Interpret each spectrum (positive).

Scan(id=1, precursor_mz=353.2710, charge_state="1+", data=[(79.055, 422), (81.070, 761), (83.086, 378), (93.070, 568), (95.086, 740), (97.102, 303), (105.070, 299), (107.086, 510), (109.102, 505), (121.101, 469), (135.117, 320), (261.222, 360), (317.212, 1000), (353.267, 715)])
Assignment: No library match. No confident formula. Small ions: 135.117 C10H15+, 121.101 C9H13+, 109.102 C8H13+, 107.086 C8H11+, 105.070 C8H9+, 97.102 C7H13+, 95.086 C7H11+, 93.070 C7H9+, 83.086 C6H11+, 81.070 C6H9+. RT = 720 s

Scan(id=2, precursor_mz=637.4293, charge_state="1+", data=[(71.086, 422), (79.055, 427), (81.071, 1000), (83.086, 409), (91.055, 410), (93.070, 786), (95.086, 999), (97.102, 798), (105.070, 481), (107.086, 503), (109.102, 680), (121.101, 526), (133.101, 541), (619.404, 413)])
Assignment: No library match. No confident formula. Small ions: 133.101 C10H13+, 121.101 C9H13+, 109.102 C8H13+, 107.086 C8H11+, 105.070 C8H9+, 97.102 C7H13+, 95.086 C7H11+, 93.070 C7H9+, 91.055 C7H7+. RT = 721 s

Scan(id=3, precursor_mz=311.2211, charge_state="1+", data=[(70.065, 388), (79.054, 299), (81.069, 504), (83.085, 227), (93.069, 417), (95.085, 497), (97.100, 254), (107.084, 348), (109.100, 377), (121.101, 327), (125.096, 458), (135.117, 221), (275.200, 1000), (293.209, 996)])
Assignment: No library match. No confident formula. Mass differences fit 2 H2O to 275.200. Small ions: 135.117 C10H15+, 125.096 C8H13O+, 121.101 C9H13+. RT = 723 s

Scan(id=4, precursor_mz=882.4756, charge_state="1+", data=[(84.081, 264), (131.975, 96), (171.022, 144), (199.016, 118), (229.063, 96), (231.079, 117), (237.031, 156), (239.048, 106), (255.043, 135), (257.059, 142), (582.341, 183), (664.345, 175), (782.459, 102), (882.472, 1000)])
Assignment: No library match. No confident formula. Small ions: 84.081 C5H10N+. RT = 724 s

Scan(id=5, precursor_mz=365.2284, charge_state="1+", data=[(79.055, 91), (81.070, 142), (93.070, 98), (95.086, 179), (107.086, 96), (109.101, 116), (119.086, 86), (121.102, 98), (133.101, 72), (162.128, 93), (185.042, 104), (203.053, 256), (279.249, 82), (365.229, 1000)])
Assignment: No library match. No confident formula. Small ions: 162.128 C11H16N+, 133.101 C10H13+, 121.102 C9H13+, 119.086 C9H11+, 109.101 C8H13+, 107.086 C8H11+, 95.086 C7H11+, 93.070 C7H9+, 81.070 C6H9+. RT = 726 s

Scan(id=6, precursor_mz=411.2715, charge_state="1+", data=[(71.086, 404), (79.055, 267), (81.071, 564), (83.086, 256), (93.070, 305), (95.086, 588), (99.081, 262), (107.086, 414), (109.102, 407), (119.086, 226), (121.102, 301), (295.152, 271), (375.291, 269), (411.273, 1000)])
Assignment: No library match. No confident formula. Small ions: 121.102 C9H13+, 119.086 C9H11+, 109.102 C8H13+, 107.086 C8H11+, 99.081 C6H11O+, 95.086 C7H11+, 93.070 C7H9+. RT = 727 s

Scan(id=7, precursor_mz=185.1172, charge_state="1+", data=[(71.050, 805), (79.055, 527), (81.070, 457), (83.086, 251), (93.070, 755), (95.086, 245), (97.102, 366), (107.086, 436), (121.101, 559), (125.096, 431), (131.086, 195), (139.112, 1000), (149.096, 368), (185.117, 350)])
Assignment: Ion C10H17O3+, likely [M+H]+ of C10H16O3; structure open. Confidence 0.74. RT = 732 s.
Annotated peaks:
m/z 71.050 C4H7O+ (loss of C6H10O2)
m/z 79.055 C6H7+ (loss of C4H10O3)
m/z 81.070 C6H9+ (loss of C4H8O3)
m/z 83.086 C6H11+ (loss of C4H6O3)
m/z 93.070 C7H9+ (loss of C3H8O3)
m/z 95.086 C7H11+ (loss of C3H6O3)
m/z 97.102 C7H13+ (loss of C3H4O3)
m/z 107.086 C8H11+ (loss of C2H6O3)
m/z 121.101 C9H13+ (loss of CH2O2 + H2O)
m/z 125.096 C8H13O+ (loss of C2H4O2)
m/z 131.086 C10H11+ (loss of 3 H2O)
m/z 139.112 C9H15O+ (loss of CH2O2)
m/z 149.096 C10H13O+ (loss of 2 H2O)
m/z 185.117 precursor

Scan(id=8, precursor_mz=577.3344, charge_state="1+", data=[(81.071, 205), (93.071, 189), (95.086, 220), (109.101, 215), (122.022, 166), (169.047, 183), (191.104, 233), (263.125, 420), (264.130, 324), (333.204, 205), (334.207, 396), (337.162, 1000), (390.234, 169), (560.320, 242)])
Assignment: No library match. No confident formula. Small ions: 109.101 C8H13+, 95.086 C7H11+, 93.071 C7H9+. RT = 733 s

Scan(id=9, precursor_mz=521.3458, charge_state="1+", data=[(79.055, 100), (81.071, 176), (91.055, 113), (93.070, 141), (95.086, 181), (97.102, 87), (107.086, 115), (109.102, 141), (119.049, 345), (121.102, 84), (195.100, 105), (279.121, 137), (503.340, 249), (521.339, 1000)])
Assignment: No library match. No confident formula. Small ions: 121.102 C9H13+, 109.102 C8H13+, 107.086 C8H11+, 97.102 C7H13+, 95.086 C7H11+, 93.070 C7H9+, 91.055 C7H7+, 81.071 C6H9+. RT = 734 s

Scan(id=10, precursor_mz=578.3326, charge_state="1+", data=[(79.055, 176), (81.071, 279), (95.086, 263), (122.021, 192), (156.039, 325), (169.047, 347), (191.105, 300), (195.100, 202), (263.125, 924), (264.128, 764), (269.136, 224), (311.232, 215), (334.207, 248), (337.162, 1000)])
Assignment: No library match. No confident formula. Small ions: 95.086 C7H11+. RT = 737 s

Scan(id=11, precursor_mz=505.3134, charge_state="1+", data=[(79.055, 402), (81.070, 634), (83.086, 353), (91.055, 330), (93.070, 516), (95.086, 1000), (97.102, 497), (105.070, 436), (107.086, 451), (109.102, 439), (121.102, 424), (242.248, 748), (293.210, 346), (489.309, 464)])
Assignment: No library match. No confident formula. Small ions: 121.102 C9H13+, 109.102 C8H13+, 107.086 C8H11+, 105.070 C8H9+, 97.102 C7H13+, 95.086 C7H11+, 93.070 C7H9+, 91.055 C7H7+, 81.070 C6H9+. RT = 738 s

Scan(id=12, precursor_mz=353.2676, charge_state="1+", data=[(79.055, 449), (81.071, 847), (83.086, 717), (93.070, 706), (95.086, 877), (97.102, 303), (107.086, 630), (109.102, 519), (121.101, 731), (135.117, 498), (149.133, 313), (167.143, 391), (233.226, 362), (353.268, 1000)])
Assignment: Likely the lipid MG 18:3 (C21H36O4, [M+H]+). Confidence 0.89. RT = 750 s.
Annotated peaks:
m/z 79.055 C6H7+
m/z 81.071 C6H9+
m/z 83.086 C6H11+
m/z 93.070 C7H9+
m/z 95.086 C7H11+
m/z 97.102 C7H13+
m/z 107.086 C8H11+
m/z 109.102 C8H13+
m/z 121.101 C9H13+
m/z 135.117 C10H15+
m/z 149.133 C11H17+
m/z 167.143 C11H19O+ (loss of C10H18O3)
m/z 233.226 C17H29+ (loss of C4H8O4)
m/z 353.268 precursor

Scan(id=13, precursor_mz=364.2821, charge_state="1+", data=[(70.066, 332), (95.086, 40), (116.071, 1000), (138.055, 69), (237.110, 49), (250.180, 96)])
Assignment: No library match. No confident formula. Small ions: 138.055 C7H8NO2+, 116.071 C5H10NO2+. RT = 750 s

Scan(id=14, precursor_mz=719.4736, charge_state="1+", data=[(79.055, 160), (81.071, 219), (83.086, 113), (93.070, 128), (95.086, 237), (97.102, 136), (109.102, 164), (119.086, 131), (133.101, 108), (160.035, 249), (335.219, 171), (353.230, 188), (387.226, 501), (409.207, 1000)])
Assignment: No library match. No confident formula. Small ions: 133.101 C10H13+, 119.086 C9H11+, 109.102 C8H13+, 97.102 C7H13+, 95.086 C7H11+, 93.070 C7H9+, 83.086 C6H11+. RT = 752 s

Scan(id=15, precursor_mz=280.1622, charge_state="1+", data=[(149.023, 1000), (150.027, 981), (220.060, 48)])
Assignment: Ion C16H23O4+, likely [M+H]+ of C16H22O4; structure open. Likely class: Benzene and substituted derivatives. What was isolated is the M+1 isotope of that ion. Confidence 0.92. RT = 758 s

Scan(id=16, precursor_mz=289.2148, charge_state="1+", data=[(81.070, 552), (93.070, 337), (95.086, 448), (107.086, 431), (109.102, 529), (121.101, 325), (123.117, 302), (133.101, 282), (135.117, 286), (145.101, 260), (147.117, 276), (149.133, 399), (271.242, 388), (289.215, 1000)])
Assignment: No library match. Ranked ion formulas (unconfirmed): C14H30ClN4+ (score 0.37, explains 74%). Small ions: 149.133 C11H17+, 147.117 C11H15+, 145.101 C11H13+, 135.117 C10H15+, 133.101 C10H13+, 123.117 C9H15+, 121.101 C9H13+, 109.102 C8H13+, 107.086 C8H11+, 95.086 C7H11+, 93.070 C7H9+, 81.070 C6H9+. RT = 764 s

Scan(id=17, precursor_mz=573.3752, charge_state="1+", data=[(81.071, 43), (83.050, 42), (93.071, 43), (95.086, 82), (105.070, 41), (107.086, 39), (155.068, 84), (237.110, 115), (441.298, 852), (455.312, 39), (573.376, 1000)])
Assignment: Tentative composition C32H54NaO7+. Another ion of the same compound would help confirm this. Confidence 0.64. RT = 766 s.
Annotated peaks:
m/z 81.071 C6H9+
m/z 83.050 C5H7O+
m/z 93.071 C7H9+
m/z 95.086 C7H11+
m/z 105.070 C8H9+
m/z 107.086 C8H11+
m/z 155.068 C6H12NaO3+
m/z 237.110 C11H18NaO4+
m/z 441.298 C26H42NaO4+ (loss of C6H12O3)
m/z 573.376 precursor

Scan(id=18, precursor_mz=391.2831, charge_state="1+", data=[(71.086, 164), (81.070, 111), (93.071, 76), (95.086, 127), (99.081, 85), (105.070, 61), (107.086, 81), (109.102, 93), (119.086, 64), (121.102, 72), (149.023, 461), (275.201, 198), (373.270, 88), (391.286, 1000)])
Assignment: Tentative composition C24H39O4+. Confidence 0.79. RT = 767 s.
Annotated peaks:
m/z 71.086 C5H11+
m/z 81.070 C6H9+
m/z 93.071 C7H9+
m/z 95.086 C7H11+
m/z 99.081 C6H11O+
m/z 105.070 C8H9+
m/z 107.086 C8H11+
m/z 109.102 C8H13+
m/z 119.086 C9H11+
m/z 121.102 C9H13+
m/z 149.023 C8H5O3+
m/z 275.201 C18H27O2+ (loss of C6H12O2)
m/z 391.286 precursor

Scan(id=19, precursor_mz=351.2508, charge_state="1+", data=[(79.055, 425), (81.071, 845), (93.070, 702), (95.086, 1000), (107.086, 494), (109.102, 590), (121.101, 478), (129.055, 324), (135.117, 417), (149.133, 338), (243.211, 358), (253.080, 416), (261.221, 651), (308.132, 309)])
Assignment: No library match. No confident formula. Small ions: 149.133 C11H17+, 135.117 C10H15+, 129.055 C6H9O3+, 121.101 C9H13+, 109.102 C8H13+, 107.086 C8H11+, 95.086 C7H11+, 93.070 C7H9+. RT = 768 s

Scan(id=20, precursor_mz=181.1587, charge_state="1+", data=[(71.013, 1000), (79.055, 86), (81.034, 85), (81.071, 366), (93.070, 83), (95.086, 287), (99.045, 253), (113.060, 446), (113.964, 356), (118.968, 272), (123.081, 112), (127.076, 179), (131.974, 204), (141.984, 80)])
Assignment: Tentative composition C12H21O+. Much of the strong signal is not assigned to this ion. RT = 770 s

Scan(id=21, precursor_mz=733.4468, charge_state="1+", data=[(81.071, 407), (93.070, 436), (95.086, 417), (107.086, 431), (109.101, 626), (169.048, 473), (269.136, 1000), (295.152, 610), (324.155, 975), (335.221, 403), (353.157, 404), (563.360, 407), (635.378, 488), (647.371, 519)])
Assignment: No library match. No confident formula. Small ions: 109.101 C8H13+, 95.086 C7H11+, 93.070 C7H9+. RT = 771 s

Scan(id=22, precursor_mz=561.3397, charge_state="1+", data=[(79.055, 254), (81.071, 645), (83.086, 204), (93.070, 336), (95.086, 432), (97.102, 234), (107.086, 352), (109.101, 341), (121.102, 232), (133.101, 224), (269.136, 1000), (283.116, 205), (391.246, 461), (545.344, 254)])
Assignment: Tentative composition C32H49O8+. Another ion of the same compound would help confirm this. Confidence 0.81. RT = 772 s.
Annotated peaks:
m/z 79.055 C6H7+
m/z 81.071 C6H9+
m/z 83.086 C6H11+
m/z 93.070 C7H9+
m/z 95.086 C7H11+
m/z 97.102 C7H13+
m/z 107.086 C8H11+
m/z 109.101 C8H13+
m/z 121.102 C9H13+
m/z 133.101 C10H13+

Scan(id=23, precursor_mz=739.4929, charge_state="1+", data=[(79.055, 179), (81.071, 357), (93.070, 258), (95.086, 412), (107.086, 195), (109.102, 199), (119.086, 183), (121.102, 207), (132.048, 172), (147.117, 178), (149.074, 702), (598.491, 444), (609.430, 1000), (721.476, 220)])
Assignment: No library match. No confident formula. Small ions: 147.117 C11H15+, 121.102 C9H13+, 119.086 C9H11+, 109.102 C8H13+, 107.086 C8H11+, 95.086 C7H11+, 93.070 C7H9+. RT = 773 s

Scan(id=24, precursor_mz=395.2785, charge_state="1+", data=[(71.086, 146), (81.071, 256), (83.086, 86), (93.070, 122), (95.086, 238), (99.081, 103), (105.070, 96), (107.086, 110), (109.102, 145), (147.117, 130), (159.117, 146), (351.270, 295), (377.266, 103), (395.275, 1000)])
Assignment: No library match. No confident formula. Small ions: 159.117 C12H15+, 147.117 C11H15+, 109.102 C8H13+, 107.086 C8H11+, 105.070 C8H9+, 99.081 C6H11O+, 95.086 C7H11+, 93.070 C7H9+, 83.086 C6H11+, 81.071 C6H9+. RT = 774 s

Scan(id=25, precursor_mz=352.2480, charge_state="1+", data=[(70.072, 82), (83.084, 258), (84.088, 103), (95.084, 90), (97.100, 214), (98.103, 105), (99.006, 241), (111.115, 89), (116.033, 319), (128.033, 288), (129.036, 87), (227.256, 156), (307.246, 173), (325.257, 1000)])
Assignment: Tentative composition C20H34NO4+. Much of the strong signal is not assigned to this ion. RT = 775 s

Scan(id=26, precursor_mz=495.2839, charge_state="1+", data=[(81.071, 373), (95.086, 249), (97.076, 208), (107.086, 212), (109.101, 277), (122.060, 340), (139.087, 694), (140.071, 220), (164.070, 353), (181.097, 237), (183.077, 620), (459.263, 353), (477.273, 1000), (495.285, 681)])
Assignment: Composition C29H39N2O5+; not identified further. Confidence 1.00. RT = 776 s.
Annotated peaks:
m/z 81.071 C6H9+
m/z 95.086 C7H11+
m/z 97.076 C5H9N2+
m/z 107.086 C8H11+
m/z 109.101 C8H13+
m/z 122.060 C7H8NO+
m/z 139.087 C7H11N2O+
m/z 140.071 C7H10NO2+
m/z 164.070 C9H10NO2+
m/z 181.097 C9H13N2O2+
m/z 183.077 C8H11N2O3+
m/z 495.285 precursor

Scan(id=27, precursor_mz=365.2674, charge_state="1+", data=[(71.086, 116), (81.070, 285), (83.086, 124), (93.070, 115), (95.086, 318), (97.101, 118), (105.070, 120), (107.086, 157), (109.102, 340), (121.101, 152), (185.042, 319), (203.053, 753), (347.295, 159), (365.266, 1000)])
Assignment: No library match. No confident formula. Small ions: 121.101 C9H13+, 109.102 C8H13+, 107.086 C8H11+, 105.070 C8H9+, 97.101 C7H13+, 95.086 C7H11+, 93.070 C7H9+, 81.070 C6H9+. RT = 781 s

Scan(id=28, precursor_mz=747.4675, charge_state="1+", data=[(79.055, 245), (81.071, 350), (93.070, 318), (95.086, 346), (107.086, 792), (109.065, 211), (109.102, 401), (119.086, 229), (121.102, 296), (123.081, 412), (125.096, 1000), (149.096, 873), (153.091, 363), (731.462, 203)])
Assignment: Tentative composition C42H67O11+. A better scan would help confirm this. Confidence 0.78. RT = 783 s.
Annotated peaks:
m/z 79.055 C6H7+
m/z 81.071 C6H9+
m/z 93.070 C7H9+
m/z 95.086 C7H11+
m/z 107.086 C8H11+
m/z 109.065 C7H9O+
m/z 109.102 C8H13+
m/z 119.086 C9H11+
m/z 121.102 C9H13+
m/z 123.081 C8H11O+
m/z 125.096 C8H13O+
m/z 149.096 C10H13O+
m/z 153.091 C9H13O2+

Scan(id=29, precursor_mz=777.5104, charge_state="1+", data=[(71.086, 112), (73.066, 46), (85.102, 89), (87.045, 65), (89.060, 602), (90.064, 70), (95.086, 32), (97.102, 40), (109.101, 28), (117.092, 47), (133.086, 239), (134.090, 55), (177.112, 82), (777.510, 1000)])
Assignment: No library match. No confident formula. Small ions: 133.086 C6H13O3+, 95.086 C7H11+, 89.060 C4H9O2+. RT = 787 s

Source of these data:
Sample origin: Streptomyces clavuligerus
Instrument: Q Exactive
Extract: methanol
Genotype: nocE overexpression
Project: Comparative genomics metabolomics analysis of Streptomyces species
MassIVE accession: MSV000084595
